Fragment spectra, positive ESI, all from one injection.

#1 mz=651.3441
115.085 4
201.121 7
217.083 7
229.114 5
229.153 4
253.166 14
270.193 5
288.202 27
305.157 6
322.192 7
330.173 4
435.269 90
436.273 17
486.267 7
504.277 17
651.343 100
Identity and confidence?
C29H47N8O9+; most likely C29H46N8O9 as [M+H]+. No structure assigned. Estimated probability 0.82. Elutes at 3.4 min.
Peak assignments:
m/z 115.085 C5H11N2O+
m/z 201.121 C9H17N2O3+
m/z 229.153 C11H21N2O3+
m/z 253.166 C17H21N2+
m/z 270.193 C17H24N3+
m/z 651.343 C29H47N8O9+ precursor

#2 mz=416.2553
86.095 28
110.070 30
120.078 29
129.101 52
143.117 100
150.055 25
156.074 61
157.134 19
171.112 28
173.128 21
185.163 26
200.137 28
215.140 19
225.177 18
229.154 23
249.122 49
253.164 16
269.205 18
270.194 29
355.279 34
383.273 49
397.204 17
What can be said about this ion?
Losses from the precursor: C6H10O4 to 270.194. Small ions: 143.117 C7H15N2O+, 86.095 C5H12N+. Possible markers: 86.095 (leucine or isoleucine immonium). Formula: undetermined. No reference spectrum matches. Elutes at 3.4 min.

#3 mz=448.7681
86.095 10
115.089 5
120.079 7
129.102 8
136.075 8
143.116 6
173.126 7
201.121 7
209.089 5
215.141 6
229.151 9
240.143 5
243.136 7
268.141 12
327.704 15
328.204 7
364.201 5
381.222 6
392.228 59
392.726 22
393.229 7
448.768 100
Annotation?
Small ions: 129.102 C6H13N2O+, 86.095 C5H12N+. Possible markers: 86.095 (leucine or isoleucine immonium). Formula: undetermined. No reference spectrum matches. Elutes at 3.4 min.

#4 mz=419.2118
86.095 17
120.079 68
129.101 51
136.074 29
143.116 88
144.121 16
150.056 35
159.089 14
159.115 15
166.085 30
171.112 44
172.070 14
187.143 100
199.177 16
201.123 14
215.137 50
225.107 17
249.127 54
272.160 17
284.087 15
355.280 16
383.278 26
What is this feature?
Small ions: 159.115 C12H15+, 86.095 C5H12N+. Possible markers: 86.095 (leucine or isoleucine immonium). Formula: undetermined. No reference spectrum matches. Elutes at 3.3 min.

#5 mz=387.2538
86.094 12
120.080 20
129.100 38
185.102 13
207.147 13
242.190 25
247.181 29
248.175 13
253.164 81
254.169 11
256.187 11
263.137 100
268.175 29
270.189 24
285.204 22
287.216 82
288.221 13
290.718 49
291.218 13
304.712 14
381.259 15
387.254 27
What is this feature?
Small ions: 120.080 C8H10N+. Possible markers: 120.080 (phenylalanine immonium). Formula: undetermined. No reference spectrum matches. Elutes at 3.4 min.

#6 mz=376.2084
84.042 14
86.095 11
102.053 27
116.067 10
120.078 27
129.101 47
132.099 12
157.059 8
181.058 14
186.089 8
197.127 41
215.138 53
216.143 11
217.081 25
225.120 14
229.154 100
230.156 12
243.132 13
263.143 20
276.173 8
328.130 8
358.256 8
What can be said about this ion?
Small ions: 157.059 C6H9N2O3+, 102.053 C4H8NO2+, 86.095 C5H12N+. Formula: undetermined. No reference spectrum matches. Elutes at 3.4 min.

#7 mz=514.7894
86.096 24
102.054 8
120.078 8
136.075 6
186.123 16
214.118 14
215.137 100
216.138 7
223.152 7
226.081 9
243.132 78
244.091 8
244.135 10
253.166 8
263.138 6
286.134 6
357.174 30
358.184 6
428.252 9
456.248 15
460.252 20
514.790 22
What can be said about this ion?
Small ions: 136.075 C8H10NO+, 102.054 C4H8NO2+, 86.096 C5H12N+. Possible markers: 86.096 (leucine or isoleucine immonium). Formula: undetermined. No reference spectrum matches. Elutes at 3.5 min.

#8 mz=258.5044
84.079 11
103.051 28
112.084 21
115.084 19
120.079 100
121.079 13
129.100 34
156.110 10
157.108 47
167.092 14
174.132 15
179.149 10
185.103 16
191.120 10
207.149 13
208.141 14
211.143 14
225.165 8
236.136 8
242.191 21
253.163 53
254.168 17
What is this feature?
Formula: undetermined. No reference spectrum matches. Elutes at 3.4 min.

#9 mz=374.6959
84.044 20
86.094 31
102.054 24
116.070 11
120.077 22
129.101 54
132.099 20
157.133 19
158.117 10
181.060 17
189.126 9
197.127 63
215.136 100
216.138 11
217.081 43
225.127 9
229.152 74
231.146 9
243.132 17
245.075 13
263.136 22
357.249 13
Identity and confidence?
Small ions: 158.117 C8H16NO2+, 157.133 C8H17N2O+, 116.070 C5H10NO2+, 102.054 C4H8NO2+, 84.044 C4H6NO+. Possible markers: 84.044 (glutamate or glutamine fragment). Formula: undetermined. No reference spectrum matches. Elutes at 3.4 min.

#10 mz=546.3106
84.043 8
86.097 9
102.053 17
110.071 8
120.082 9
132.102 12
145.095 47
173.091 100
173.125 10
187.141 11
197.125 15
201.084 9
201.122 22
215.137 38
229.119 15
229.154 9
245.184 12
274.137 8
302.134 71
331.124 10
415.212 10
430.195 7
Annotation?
Ion formula probably C24H44N5O9+. Estimated probability 0.65. Elutes at 3.4 min.
Peak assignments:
m/z 84.043 C4H6NO+
m/z 110.071 C5H8N3+
m/z 132.102 C6H14NO2+
m/z 145.095 C6H13N2O2+
m/z 173.091 C7H13N2O3+
m/z 201.084 C8H13N2O4+
m/z 201.122 C9H17N2O3+
m/z 215.137 C10H19N2O3+
m/z 229.154 C11H21N2O3+
m/z 245.184 C12H25N2O3+
m/z 274.137 C11H20N3O5+
m/z 302.134 C14H22O7+•
m/z 415.212 C18H31N4O7+

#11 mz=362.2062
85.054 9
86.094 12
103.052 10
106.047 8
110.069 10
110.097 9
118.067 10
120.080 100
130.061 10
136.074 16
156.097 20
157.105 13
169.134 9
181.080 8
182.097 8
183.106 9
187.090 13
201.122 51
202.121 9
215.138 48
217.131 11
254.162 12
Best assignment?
Ion formula probably C19H28N3O4+. Estimated probability 0.69. Elutes at 3.4 min.
Possible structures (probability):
Phe-Pro-Val, CC(C)C(NC(=O)C1CCCN1C(=O)C(N)Cc1ccccc1)C(=O)O as [M+H]+: 0.31
Phe-Ile-Thr, CCC(C)C(NC(=O)C(N)Cc1ccccc1)C(=O)NC(C(=O)O)C(C)O as [M+H-H2O]+: 0.06
not listed: 0.63
Peak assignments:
m/z 120.080 C8H10N+
m/z 136.074 C8H10NO+
m/z 201.122 C9H17N2O3+
m/z 202.121 C13H16NO+
m/z 215.138 C10H19N2O3+
m/z 217.131 C13H17N2O+
m/z 254.162 C16H20N3+

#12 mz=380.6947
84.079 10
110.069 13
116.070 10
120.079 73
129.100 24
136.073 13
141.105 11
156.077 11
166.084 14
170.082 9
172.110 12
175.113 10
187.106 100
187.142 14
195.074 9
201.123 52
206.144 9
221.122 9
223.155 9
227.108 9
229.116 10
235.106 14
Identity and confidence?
Small ions: 172.110 C12H14N+, 120.079 C8H10N+, 116.070 C5H10NO2+. Possible markers: 120.079 (phenylalanine immonium). Formula: undetermined. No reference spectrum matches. Elutes at 3.3 min.

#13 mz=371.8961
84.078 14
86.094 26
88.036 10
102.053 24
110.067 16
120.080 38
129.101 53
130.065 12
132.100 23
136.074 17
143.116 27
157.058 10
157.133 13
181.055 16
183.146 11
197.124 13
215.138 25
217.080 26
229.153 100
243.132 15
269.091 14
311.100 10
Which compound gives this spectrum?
Small ions: 157.133 C8H17N2O+, 130.065 C9H8N+, 120.080 C8H10N+, 102.053 C4H8NO2+, 86.094 C5H12N+. Possible markers: 120.080 (phenylalanine immonium), 86.094 (leucine or isoleucine immonium). Formula: undetermined. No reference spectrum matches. Elutes at 3.5 min.

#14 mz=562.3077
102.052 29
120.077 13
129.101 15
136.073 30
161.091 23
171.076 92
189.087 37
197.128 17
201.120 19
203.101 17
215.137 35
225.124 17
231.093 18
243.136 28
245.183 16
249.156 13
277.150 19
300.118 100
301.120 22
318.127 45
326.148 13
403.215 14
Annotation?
C24H44N5O10+; most likely C24H43N5O10 as [M+H]+. No structure assigned. Estimated probability 0.70. Elutes at 3.5 min.
Peak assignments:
m/z 129.101 C6H13N2O+
m/z 136.073 C6H8N4+•
m/z 161.091 C6H13N2O3+
m/z 171.076 C7H11N2O3+
m/z 189.087 C10H11N3O+•
m/z 197.128 C10H17N2O2+
m/z 203.101 C8H15N2O4+
m/z 215.137 C10H19N2O3+
m/z 231.093 C4H15N4O7+
m/z 243.136 C16H19O2+
m/z 245.183 C12H25N2O3+
m/z 318.127 C12H20N3O7+
m/z 403.215 C17H31N4O7+

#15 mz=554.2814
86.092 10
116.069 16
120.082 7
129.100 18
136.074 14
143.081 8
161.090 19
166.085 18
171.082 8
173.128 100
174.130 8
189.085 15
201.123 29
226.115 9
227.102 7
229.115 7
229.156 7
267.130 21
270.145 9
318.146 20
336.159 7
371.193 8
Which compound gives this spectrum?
C25H40N5O9+; most likely C25H39N5O9 as [M+H]+. No structure assigned. Estimated probability 0.78. Elutes at 3.4 min.
Peak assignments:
m/z 116.069 C5H10NO2+
m/z 129.100 C6H13N2O+
m/z 136.074 C8H10NO+
m/z 143.081 C6H11N2O2+
m/z 161.090 C6H13N2O3+
m/z 166.085 C9H12NO2+
m/z 173.128 C8H17N2O2+
m/z 189.085 C7H13N2O4+
m/z 201.123 C9H17N2O3+
m/z 226.115 C10H16N3O3+
m/z 227.102 C10H15N2O4+
m/z 229.156 C16H21O+
m/z 318.146 C9H24N3O9+
m/z 371.193 C21H27N2O4+

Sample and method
Species: Homo sapiens
Mass spectrometer: maXis
Clinical group: cystic fibrosis
Extract: ethyl acetate and methanol
Method: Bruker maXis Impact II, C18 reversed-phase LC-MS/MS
Material: sputum
Study: Longitudinal CF Sputum Samples
MassIVE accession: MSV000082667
